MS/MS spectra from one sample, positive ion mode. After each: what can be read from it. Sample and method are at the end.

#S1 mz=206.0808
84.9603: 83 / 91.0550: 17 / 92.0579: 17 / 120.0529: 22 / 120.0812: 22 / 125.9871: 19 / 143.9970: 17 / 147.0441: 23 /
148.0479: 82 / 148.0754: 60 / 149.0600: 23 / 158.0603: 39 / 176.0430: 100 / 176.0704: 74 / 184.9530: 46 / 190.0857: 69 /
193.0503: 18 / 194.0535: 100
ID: Tentative composition C11H12NO3+. Another ion of the same compound would help confirm this. Much of the strong signal is not assigned to this ion. tR 18 s.

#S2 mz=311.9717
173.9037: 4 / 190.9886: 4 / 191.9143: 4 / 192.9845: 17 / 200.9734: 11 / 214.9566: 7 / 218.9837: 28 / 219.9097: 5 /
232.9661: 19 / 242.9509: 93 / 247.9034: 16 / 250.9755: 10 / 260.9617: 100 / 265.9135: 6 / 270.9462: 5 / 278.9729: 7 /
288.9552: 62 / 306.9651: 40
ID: Reads as inorganic or metal-containing ion. tR 32 s.

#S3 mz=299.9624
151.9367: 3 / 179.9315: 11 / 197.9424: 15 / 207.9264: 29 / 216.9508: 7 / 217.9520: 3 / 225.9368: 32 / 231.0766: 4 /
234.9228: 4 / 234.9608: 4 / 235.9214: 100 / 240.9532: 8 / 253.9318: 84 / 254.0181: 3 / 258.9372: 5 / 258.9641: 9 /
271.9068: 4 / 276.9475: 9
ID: Reads as inorganic or metal-containing ion. tR 32 s.

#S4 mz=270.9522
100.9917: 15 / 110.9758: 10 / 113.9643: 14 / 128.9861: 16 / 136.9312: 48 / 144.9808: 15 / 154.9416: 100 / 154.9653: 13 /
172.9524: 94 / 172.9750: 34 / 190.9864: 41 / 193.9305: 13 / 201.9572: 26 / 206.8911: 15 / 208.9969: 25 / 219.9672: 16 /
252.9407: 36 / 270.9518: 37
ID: Reads as inorganic or metal-containing ion. tR 45 s.

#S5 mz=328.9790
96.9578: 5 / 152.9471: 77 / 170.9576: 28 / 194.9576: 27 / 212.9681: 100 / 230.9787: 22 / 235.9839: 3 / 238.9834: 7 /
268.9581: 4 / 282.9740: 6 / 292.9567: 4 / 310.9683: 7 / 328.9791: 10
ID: Reads as inorganic or metal-containing ion. tR 46 s.

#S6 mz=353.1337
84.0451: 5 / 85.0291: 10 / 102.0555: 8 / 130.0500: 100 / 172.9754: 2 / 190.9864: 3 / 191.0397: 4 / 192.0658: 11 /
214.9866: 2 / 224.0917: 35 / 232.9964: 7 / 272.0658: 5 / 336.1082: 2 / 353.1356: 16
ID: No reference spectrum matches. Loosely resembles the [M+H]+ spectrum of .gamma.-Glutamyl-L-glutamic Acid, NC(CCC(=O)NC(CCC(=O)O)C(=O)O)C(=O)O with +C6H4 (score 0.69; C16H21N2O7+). Tentative formulas, best first: C16H21N2O7+ (score 0.57, explains 64%). The first would be C16H20N2O7 as [M+H]+. Under C16H21N2O7+: fragment formulas: 224.0917 C11H14NO4+, 192.0658 C10H10NO3+, 130.0500 C5H8NO3+, 102.0555 C4H8NO2+, 85.0291 C4H5O2+, 84.0451 C4H6NO+. Mass differences fit C5H7NO3 to 224.0917. tR 51 s.

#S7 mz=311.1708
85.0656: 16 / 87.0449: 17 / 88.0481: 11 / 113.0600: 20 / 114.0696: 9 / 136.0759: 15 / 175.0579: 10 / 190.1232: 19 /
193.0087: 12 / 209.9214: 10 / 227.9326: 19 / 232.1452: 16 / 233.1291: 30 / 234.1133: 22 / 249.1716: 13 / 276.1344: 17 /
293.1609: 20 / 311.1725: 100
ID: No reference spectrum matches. Tentative formulas, best first: C14H23N4O4+ (score 0.60, explains 55%). The first would be C14H22N4O4 as [M+H]+. Under C14H23N4O4+: main product ions: 293.1609 C14H21N4O3+, 276.1344 C14H18N3O3+, 249.1716 C13H21N4O+, 234.1133 C13H16NO3+, 233.1291 C13H17N2O2+, 232.1452 C13H18N3O+, 190.1232 C12H16NO+, 136.0759 C8H10NO+, 113.0600 C6H9O2+, 87.0449 C4H7O2+, 85.0656 C5H9O+. Mass differences fit H2O to 293.1609, H2O + NH3 to 276.1344. tR 55 s.

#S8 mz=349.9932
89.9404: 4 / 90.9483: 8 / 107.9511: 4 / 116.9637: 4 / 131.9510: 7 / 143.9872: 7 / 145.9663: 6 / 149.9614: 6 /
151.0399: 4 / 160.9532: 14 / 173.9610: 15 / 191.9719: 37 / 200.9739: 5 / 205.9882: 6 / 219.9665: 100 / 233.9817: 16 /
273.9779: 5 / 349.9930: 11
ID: Reads as inorganic or metal-containing ion. tR 57 s.

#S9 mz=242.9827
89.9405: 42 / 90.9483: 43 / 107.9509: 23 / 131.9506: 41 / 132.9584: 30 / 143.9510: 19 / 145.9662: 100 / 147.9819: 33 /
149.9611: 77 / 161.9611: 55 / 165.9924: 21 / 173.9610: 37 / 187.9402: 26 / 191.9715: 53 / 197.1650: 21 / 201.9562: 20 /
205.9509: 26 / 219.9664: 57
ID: Reads as inorganic or metal-containing ion. tR 57 s.

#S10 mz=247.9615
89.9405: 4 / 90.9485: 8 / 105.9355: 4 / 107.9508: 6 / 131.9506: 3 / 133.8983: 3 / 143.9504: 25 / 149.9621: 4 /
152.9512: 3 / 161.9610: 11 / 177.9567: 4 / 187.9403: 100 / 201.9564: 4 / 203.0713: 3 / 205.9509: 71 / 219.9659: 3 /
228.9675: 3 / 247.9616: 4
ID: Reads as inorganic or metal-containing ion. tR 58 s.

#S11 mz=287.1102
81.0342: 3 / 97.0289: 3 / 101.0237: 13 "C4H5O3+" / 109.0288: 15 "C6H5O2+" / 125.0600: 2 / 127.0393: 15 "C6H7O3+" / 137.1483: 2 / 143.0340: 87 "C6H7O4+" /
166.9629: 9 / 185.0446: 14 "C8H9O5+" / 251.0556: 2 / 269.0636: 3 / 269.1002: 3 / 287.1100: 100 "precursor"
ID: Likely formula C11H20O7 ([M+Na]+, ion C11H20NaO7+). Another ion of the same compound would help confirm this. tR 58 s.

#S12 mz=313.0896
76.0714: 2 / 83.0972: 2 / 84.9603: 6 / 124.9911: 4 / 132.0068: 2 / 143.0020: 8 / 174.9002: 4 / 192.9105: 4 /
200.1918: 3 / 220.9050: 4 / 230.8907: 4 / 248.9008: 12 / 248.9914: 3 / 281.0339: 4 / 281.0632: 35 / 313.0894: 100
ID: Likely formula C12H18O8 ([M+Na]+, ion C12H18NaO8+). tR 70 s.

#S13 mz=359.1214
86.0973: 15 "C5H12N+" / 87.8786: 3 / 108.0423: 100 "C4H7NNaO+" / 161.8857: 4 / 171.1125: 4 / 191.7677: 3 / 199.1810: 8 / 254.1174: 4 /
297.1208: 39 "C15H18N2NaO3+ (loss of CH2O3)"
ID: Tentative composition C16H20N2NaO6+. Class: Carboxylic acids and derivatives. Another ion of the same compound would help confirm this. tR 77 s.

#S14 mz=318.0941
86.0971: 4 / 101.0715: 5 / 102.0555: 4 / 124.0396: 3 / 132.1026: 4 / 141.0661: 7 / 159.0768: 4 / 173.1284: 18 /
187.0709: 4 / 201.1226: 6 / 230.0793: 8 "C11H13NNaO3+ (loss of C3H4O3)" / 234.1122: 27 "C13H16NO3+ (loss of CHNaO3)" / 238.0845: 12 "C13H13NNaO2+ (loss of CH4O4)" / 242.0792: 7 "C12H13NNaO3+ (loss of C2H4O3)" / 256.0943: 100 "C13H15NNaO3+ (loss of CH2O3)" / 288.0843: 4 "C13H15NNaO5+ (loss of CH2O)" /
293.9089: 3
ID: Tentative composition C14H17NNaO6+. Another ion of the same compound would help confirm this. tR 84 s.

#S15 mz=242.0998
112.0373: 8 "C3H7NNaO2+" / 153.0527: 10 "C6H10NaO3+ (loss of C3H7NO2)" / 177.0468: 2 / 177.9558: 3 / 189.0955: 2 / 190.9851: 2 / 224.0896: 12 "C9H15NNaO4+ (loss of H2O)" / 242.0999: 100 "precursor"
ID: [M+Na]+ of C9H17NO5, probably pantothenic acid, CC(C)(CO)C(O)C(=O)NCCC(=O)O. tR 92 s.
Chance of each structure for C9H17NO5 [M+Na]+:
  0.83 pantothenic acid, CC(C)(CO)C(O)C(=O)NCCC(=O)O
  0.17 other

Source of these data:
Species: Stachytarpheta cayennensis
Acquired on: Q Exactive
Sample: method: C18 reverse phase, positive mode, Q Exactive; extract: methanol-water (4:1); latitude and longitude as deposited: 21.63 N, 158.05 W; material: plant
Data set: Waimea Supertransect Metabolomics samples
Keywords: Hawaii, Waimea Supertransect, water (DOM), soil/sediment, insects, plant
